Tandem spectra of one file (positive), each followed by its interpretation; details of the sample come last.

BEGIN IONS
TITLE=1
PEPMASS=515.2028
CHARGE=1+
133.0647 999 C9H9O+
145.0759 80 C9H9N2+
174.0909 55 C11H12NO+
175.0862 159 C10H11N2O+
203.0812 480 C11H11N2O2+
217.0966 188 C12H13N2O2+
221.0917 430 C11H13N2O3+
227.0817 72 C13H11N2O2+
245.0918 174 C13H13N2O3+
263.1022 467 C13H15N2O4+
299.1020 50 C16H15N2O4+
347.1229 131 C17H19N2O6+
348.1077 80 C17H18NO7+
365.1339 392 C17H21N2O7+
383.1440 589 C17H23N2O8+
END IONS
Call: Ion C26H31N2O9+, likely [M+H]+ of C26H30N2O9; structure open. It comes off at 3.7 min.

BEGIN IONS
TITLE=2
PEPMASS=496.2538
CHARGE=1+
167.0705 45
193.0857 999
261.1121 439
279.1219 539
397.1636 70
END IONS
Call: Formula candidates: C25H38NO9+ 0.83. If right, neutral C25H34O9, [M+NH4]+. Assuming C25H38NO9+: peaks explained: 397.1636 C23H25O6+, 279.1219 C15H19O5+, 261.1121 C15H17O4+, 193.0857 C11H13O3+, 167.0705 C9H11O3+. It comes off at 3.7 min.

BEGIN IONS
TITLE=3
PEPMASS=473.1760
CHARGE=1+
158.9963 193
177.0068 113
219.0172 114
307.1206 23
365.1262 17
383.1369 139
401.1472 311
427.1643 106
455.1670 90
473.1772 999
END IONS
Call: Best ion formula, uncertain: C18H30N2NaO11+. This ion alone may not settle the call. It comes off at 3.7 min.

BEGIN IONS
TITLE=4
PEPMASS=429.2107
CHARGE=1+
151.0692 34
187.1118 129 C13H15O+
189.1262 35
204.9083 44
205.1233 75 C13H17O2+
231.1378 247 C15H19O2+
249.1475 181
267.1586 328 C15H23O4+
327.7357 38
338.1075 60
338.1429 69
338.2009 35
429.2102 999 precursor
END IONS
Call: Best ion formula, uncertain: C21H33O9+. It comes off at 3.7 min.

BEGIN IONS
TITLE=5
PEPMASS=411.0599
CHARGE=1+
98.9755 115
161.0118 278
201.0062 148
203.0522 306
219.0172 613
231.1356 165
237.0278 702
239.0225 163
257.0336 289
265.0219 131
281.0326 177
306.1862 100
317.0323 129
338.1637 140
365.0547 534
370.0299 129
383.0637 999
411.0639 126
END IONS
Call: Precursor loses CH2O2 to 365.0547. Formula candidates: C17H16ClN2O8+ 0.24; C16H16N2O9P+ 0.09. It comes off at 3.8 min.

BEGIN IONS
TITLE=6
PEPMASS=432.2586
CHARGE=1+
89.0601 259 C4H9O2+
123.1170 55 C9H15+
133.0859 201 C6H13O3+
135.0804 140 C9H11O+
147.0803 80 C10H11O+
147.1165 66 C11H15+
149.0959 45 C10H13O+
171.1165 267 C13H15+
177.1126 54 C8H17O4+
189.1272 254 C13H17O+
207.1377 999 C13H19O2+
415.2523 49
432.2586 57 precursor
END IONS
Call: Ion C21H38NO8+, likely [M+NH4]+ of C21H34O8; structure open. This scan alone may not settle the call. It comes off at 3.9 min.

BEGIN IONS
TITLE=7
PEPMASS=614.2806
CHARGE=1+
66.9502 47
88.0640 49
88.8797 51
124.1586 48
167.0701 999 C9H11O3+
193.0854 59 C11H13O3+
213.0918 97 C14H13O2+
219.1012 250 C13H15O3+
245.1167 492 C15H17O3+
249.1122 202 C14H17O4+
263.1273 651 C15H19O4+
338.1602 96 C17H24NO6+
338.2029 58
367.1559 73
398.8748 64
399.1804 333
417.1902 223 C23H29O7+
END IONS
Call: Ion C29H44NO13+, likely [M+NH4]+ of C29H40O13; structure open. It comes off at 3.9 min.

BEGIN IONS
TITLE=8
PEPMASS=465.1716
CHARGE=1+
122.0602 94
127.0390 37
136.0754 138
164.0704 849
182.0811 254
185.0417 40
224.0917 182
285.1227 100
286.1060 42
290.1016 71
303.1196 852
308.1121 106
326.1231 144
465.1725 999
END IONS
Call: Ion formula C21H30NaO10+; adduct and structure open. This scan alone may not settle the call. It comes off at 3.9 min.

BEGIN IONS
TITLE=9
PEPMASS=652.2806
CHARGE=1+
72.0327 46
123.1169 65 C9H15+
127.0392 83 C6H7O3+
133.0640 70
145.1015 83 C11H13+
147.1167 159 C11H15+
189.1273 999 C13H17O+
207.1381 280 C13H19O2+
256.0260 60
338.1405 91 C20H20NO4+
490.1721 74
575.1187 67
END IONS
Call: Best ion formula, uncertain: C28H46NO16+. It comes off at 4.0 min.

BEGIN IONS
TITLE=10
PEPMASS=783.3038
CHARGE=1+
459.1978 136 C23H32NaO8+
620.2442 104 C29H41NaO13+•
621.2508 556 C29H42NaO13+
783.3034 999 precursor
END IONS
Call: Ion C35H52NaO18+, likely [M+Na]+ of C35H52O18; structure open. This ion alone may not settle the call. It comes off at 4.0 min.

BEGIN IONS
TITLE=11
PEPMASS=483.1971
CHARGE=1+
109.0291 49 C6H5O2+
122.0602 103 C7H8NO+
127.0394 56 C6H7O3+
136.0754 112 C8H10NO+
164.0704 999 C9H10NO2+
182.0811 374 C9H12NO3+
224.0913 235 C11H14NO4+
272.0919 40 C15H14NO4+
285.1230 123 C16H17N2O3+
286.1070 74 C16H16NO4+
290.1019 156 C15H16NO5+
303.1324 70
308.1123 229 C15H18NO6+
326.1234 410 C15H20NO7+
429.1667 43 C22H25N2O7+ (loss of 3 H2O)
END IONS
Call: Ion C22H31N2O10+, likely [M+H]+ of C22H30N2O10; structure open. This scan alone may not settle the call. It comes off at 4.0 min.

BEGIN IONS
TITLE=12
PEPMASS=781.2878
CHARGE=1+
268.7687 32
456.1760 39
457.1819 154 C23H30NaO8+
513.2883 34
545.8877 41
618.2271 80 C29H39NaO13+•
619.2357 647 C29H40NaO13+
630.5375 38
781.2886 999 precursor
END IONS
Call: Best ion formula, uncertain: C35H50NaO18+. It comes off at 4.0 min.

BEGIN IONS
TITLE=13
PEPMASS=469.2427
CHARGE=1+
85.0289 513 C4H5O2+
95.0858 263 C7H11+
121.1012 512 C9H13+
123.0804 257 C8H11O+
127.0388 184 C6H7O3+
151.0751 247 C9H11O2+
155.0703 165 C8H11O3+
167.0703 160 C9H11O3+
197.0956 279 C14H13O+
209.1161 225
215.1065 804 C14H15O2+
225.1629 179
227.1427 303 C16H19O+
233.1174 191 C14H17O3+
253.1585 592 C18H21O+
271.1689 999 C18H23O2+
289.1791 713 C18H25O3+
307.1898 279 C18H27O4+
END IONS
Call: Ion C24H37O9+, likely [M+H]+ of C24H36O9; structure open. It comes off at 4.1 min.

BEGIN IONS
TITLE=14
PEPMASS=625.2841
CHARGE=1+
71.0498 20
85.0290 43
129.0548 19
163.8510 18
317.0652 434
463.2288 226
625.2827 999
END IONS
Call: By mass alone: 85.0290 C4H5O2+. Formula candidates: C29H46NaO13+ 0.35. It comes off at 4.2 min.

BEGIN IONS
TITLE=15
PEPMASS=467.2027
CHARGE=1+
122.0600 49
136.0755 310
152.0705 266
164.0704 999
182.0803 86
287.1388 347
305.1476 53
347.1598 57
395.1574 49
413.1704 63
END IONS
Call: Precursor loses C6H12O6 to 287.1388. Formula candidates: C22H31N2O9+ 0.42. It comes off at 4.2 min.

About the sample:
Source: Alpinia officinarum
Acquired on: Orbitrap Fusion
This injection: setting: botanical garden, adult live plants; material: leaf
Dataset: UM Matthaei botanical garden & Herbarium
